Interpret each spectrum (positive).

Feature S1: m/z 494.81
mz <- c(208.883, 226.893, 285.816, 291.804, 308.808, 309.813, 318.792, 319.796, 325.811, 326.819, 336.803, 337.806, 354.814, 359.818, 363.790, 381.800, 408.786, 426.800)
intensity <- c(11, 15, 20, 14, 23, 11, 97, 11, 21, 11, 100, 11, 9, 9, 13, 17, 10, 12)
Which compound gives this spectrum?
Likely inorganic or metal-containing ion. Estimated probability 0.80. Observed at 657 s.

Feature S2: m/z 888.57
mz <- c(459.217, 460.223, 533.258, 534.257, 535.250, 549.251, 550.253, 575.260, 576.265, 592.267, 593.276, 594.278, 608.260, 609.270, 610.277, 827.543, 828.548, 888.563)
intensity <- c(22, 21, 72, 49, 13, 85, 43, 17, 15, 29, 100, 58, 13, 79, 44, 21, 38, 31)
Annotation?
Ion C55H75N4O6+, likely [M+H]+ of C55H74N4O6; structure open. What was isolated is the M+1 isotope of that ion. Estimated probability 0.82. Observed at 657 s.

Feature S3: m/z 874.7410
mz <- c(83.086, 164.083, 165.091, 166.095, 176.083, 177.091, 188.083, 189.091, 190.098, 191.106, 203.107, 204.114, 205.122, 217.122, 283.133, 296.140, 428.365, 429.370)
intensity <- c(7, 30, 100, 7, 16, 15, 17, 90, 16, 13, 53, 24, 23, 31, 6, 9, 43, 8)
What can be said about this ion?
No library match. No confident formula. Small ions: 83.086 C6H11+. Observed at 658 s.

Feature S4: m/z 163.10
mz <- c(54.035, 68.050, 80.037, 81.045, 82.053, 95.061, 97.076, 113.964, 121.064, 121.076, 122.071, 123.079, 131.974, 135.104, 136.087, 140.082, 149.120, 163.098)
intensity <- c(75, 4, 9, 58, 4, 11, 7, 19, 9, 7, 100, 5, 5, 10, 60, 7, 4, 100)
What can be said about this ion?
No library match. No confident formula. Small ions: 122.071 C6H8N3+, 95.061 C5H7N2+, 81.045 C4H5N2+. Observed at 659 s.

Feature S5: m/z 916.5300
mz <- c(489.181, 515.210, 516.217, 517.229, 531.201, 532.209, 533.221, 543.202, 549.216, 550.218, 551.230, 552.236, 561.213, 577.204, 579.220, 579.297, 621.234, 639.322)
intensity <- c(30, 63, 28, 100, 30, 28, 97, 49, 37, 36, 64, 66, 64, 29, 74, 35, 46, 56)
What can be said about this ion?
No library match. No confident formula. Observed at 659 s.

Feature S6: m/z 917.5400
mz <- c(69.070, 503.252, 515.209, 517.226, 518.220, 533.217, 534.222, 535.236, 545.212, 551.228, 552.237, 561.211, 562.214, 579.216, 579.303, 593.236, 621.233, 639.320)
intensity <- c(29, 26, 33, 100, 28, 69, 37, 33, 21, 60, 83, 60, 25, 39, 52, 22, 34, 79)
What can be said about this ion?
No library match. No confident formula. Small ions: 69.070 C5H9+. Observed at 660 s.

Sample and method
Organism or sample type: Euphorbiaceae
MS platform: Q-Exactive Plus
Study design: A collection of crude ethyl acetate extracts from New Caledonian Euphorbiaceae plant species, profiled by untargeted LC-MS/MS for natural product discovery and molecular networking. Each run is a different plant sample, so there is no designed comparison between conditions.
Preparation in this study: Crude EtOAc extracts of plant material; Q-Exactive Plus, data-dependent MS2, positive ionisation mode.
Sample: method: Q-Exactive Plus, ddMS2, positive mode; extract: ethyl acetate; material: plant crude extract; setting: New Caledonia
Title: New Caledonian Euphorbiaceae part1
MassIVE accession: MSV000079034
